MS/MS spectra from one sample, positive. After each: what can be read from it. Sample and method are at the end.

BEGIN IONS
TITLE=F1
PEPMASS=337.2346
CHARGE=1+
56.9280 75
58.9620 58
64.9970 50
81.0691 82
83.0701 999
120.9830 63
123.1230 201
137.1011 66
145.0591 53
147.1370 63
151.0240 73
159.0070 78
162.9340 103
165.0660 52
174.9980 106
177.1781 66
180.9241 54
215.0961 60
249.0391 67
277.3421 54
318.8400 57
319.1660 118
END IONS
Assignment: Unknown. RT = 10.9 min

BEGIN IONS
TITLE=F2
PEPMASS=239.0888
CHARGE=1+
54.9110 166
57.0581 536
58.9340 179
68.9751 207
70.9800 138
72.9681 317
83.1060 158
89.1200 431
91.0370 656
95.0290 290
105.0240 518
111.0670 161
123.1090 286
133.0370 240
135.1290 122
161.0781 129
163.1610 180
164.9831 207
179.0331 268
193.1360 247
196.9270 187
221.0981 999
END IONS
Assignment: Not annotated. RT = 10.9 min

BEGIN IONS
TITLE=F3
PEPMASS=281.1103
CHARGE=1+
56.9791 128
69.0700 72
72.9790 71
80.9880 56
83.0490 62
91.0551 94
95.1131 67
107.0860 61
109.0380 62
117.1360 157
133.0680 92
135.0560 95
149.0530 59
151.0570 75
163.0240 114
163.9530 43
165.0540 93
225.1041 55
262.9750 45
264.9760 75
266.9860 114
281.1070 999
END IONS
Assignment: No annotation. RT = 11.0 min

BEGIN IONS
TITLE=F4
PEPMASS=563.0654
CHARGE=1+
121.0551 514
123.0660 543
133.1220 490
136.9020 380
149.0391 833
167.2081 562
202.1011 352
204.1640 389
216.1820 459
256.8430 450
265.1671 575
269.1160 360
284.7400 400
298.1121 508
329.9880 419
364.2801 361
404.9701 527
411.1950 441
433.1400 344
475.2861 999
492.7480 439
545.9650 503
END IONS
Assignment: Unknown. RT = 11.0 min

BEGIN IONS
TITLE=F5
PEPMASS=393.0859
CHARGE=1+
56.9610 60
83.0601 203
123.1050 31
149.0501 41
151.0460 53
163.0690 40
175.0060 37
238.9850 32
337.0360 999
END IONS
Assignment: Tentative formulas, best first: C16H17N4O6S+ 0.21. RT = 11.0 min

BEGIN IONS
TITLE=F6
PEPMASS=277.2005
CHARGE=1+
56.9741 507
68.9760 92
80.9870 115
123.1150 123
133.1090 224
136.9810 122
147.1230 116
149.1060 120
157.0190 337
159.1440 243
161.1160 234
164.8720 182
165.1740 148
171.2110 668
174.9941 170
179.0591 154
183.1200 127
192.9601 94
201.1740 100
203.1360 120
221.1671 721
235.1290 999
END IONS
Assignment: Unknown. RT = 11.0 min

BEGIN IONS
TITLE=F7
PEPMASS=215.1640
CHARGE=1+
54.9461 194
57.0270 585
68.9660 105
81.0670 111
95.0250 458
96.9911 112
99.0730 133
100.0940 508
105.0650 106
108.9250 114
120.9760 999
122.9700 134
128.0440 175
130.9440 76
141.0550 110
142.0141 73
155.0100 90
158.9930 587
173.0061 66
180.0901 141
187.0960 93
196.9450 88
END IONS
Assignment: No annotation. RT = 11.0 min

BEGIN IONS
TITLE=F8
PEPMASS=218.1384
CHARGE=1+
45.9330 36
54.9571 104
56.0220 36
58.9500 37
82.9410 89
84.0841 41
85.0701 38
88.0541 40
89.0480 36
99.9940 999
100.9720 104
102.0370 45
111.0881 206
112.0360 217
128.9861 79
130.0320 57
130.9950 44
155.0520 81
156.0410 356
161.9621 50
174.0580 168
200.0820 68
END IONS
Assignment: Tentative composition C10H20NO4+. A better scan would help confirm this. Much of the strong signal is not assigned to this ion. RT = 11.0 min

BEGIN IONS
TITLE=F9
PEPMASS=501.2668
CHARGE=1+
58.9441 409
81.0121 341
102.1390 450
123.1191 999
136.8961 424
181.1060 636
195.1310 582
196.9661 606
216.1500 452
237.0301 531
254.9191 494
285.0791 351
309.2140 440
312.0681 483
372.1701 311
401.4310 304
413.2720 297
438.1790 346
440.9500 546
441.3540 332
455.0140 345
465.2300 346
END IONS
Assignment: Unassigned. RT = 11.1 min

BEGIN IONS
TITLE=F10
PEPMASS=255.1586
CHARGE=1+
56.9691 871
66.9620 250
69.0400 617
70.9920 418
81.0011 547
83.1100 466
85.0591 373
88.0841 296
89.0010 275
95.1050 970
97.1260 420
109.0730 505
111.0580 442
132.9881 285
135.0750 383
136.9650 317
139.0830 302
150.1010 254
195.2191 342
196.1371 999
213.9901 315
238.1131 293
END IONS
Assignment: No confident match or formula. RT = 11.1 min

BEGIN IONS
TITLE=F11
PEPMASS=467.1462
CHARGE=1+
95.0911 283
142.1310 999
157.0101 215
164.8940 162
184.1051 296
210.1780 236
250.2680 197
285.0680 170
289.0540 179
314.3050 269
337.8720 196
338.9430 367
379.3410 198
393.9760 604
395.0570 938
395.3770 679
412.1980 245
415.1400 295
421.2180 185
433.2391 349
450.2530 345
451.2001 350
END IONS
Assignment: Tentative composition C24H28KO7+. Another ion of the same compound would help confirm this. Much of the strong signal is not assigned to this ion. RT = 11.1 min

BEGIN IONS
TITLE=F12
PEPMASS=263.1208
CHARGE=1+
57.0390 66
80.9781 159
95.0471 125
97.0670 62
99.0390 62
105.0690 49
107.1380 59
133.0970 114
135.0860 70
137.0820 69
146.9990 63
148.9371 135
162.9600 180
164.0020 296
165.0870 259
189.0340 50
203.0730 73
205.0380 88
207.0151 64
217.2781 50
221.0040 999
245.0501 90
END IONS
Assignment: Not annotated. RT = 11.1 min

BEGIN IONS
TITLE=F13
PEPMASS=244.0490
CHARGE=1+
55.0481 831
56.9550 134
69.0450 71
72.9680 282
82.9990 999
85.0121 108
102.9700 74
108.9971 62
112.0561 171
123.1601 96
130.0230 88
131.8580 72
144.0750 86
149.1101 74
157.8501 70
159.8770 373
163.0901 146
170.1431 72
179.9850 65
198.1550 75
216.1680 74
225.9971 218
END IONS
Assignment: Not annotated. RT = 11.1 min

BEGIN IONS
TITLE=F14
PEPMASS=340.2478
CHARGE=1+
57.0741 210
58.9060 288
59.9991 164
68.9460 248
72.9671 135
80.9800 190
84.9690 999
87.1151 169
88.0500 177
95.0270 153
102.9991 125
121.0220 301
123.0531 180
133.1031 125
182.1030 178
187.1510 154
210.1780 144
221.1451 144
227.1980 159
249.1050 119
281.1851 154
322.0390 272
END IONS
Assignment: Tentative composition C19H34NO4+. A better scan would help confirm this. Much of the strong signal is not assigned to this ion. RT = 11.1 min

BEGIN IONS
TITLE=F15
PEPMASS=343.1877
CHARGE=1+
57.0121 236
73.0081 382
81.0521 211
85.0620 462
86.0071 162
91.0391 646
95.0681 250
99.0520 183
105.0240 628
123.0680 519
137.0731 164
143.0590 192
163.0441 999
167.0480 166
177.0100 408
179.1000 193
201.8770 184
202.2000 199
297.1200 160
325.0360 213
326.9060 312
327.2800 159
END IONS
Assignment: No annotation. RT = 11.1 min

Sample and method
Organism or sample type: Homo sapiens
Acquired on: Orbitrap Eclipse
Material: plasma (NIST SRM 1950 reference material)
Method: MS/MS in quadrupole linear ion trap
Study: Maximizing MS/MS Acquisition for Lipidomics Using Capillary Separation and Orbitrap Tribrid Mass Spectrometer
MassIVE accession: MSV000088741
